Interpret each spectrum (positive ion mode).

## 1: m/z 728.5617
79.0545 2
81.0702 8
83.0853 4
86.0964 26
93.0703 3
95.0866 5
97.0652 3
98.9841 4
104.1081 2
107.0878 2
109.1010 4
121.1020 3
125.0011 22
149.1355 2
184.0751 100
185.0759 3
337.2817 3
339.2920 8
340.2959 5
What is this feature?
Ion formula probably C41H79NO7P+. Likely class: Glycerophospholipids. (p = 0.88). RT 5.5 min.
Peak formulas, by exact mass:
109.1010 = C8H13+
98.9841 = H4O4P+
95.0866 = C7H11+
86.0964 = C5H12N+
83.0853 = C6H11+
81.0702 = C6H9+

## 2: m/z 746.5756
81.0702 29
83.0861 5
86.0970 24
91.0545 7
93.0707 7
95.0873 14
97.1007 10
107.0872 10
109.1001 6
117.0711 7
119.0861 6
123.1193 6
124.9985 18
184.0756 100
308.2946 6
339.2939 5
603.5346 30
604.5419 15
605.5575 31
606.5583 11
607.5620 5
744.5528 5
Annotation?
Ion formula probably C41H81NO8P+. Likely class: Glycerophospholipids. (p = 0.64). RT 5.7 min.
Peak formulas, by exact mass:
604.5419 = C35H75NO4P+
603.5346 = C39H71O4+
308.2946 = C20H38NO+
119.0861 = C9H11+
117.0711 = C9H9+
109.1001 = C8H13+
97.1007 = C7H13+
93.0707 = C7H9+
91.0545 = C7H7+
86.0970 = C5H12N+
83.0861 = C6H11+
81.0702 = C6H9+

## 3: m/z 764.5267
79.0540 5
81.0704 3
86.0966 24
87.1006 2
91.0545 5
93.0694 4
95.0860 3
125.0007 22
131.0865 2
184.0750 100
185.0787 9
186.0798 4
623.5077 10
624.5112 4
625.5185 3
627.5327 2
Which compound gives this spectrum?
Ion formula probably C43H75NO8P+. Likely class: Glycerophospholipids. (p = 0.76). RT 5.8 min.
Peak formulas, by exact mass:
623.5077 = C41H67O4+
91.0545 = C7H7+
86.0966 = C5H12N+
79.0540 = C6H7+

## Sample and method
Organism: Mus musculus
MS platform: maXis
Preparation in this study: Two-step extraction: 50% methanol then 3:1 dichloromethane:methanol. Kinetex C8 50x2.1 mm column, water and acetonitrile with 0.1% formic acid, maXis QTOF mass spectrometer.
Health: uninfected control
Material: heart tissue
Data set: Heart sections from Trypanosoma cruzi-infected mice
